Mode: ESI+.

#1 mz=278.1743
105.0296 8
142.0885 7
143.0918 7
152.0430 6
159.1138 6
175.0831 7
183.1574 6
187.1107 7 C13H15O+ loss of C3H9NO2
188.0838 6
211.0751 12
214.1597 20 C15H20N+ loss of CH2O2 + H2O
217.0724 6
217.1156 8
217.1383 6
219.1672 7
228.0304 7
232.1691 100 C15H22NO+ loss of CH2O2
233.1728 20
243.1085 6
255.9641 7
258.1323 7
278.1727 63 C16H24NO3+ precursor
ID: Likely formula C16H23NO3 ([M+H]+, ion C16H24NO3+). Elutes at 3.0 min.

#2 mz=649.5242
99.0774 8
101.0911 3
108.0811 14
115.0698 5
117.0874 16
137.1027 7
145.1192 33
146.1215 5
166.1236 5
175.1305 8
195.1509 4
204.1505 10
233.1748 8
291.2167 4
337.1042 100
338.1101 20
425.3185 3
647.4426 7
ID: By mass alone: 166.1236 C10H16NO+, 108.0811 C7H10N+. Elutes at 5.7 min.

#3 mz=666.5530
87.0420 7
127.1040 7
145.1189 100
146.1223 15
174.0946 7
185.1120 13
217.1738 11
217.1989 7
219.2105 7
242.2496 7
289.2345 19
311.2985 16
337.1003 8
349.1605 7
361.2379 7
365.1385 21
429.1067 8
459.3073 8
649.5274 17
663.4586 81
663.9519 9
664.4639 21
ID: Mass differences fit NH3 to 649.5274. By mass alone: 87.0420 C4H7O2+. Elutes at 5.7 min.

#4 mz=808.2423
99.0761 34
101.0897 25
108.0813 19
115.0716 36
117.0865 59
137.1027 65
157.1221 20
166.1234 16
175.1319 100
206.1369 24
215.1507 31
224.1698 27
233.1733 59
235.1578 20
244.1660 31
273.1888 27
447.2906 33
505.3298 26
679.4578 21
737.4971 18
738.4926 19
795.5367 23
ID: By mass alone: 166.1234 C10H16NO+, 108.0813 C7H10N+. Elutes at 6.3 min.

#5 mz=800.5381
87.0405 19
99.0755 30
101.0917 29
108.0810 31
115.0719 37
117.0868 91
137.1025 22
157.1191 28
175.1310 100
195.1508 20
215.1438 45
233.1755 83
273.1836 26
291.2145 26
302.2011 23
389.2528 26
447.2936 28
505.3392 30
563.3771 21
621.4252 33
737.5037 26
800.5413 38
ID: By mass alone: 108.0810 C7H10N+. Elutes at 6.4 min.

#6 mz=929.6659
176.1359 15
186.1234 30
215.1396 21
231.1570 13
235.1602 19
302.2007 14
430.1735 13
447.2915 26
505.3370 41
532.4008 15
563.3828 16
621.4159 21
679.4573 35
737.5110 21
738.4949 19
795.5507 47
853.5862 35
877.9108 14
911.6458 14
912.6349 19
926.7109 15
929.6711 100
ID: Mass differences fit NH3 to 912.6349, H2O to 911.6458. Elutes at 7.2 min.

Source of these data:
Sample origin: Homo sapiens
MS platform: maXis
Clinical group: healthy
Material: skin
Title: DrugMetabolism
Tags: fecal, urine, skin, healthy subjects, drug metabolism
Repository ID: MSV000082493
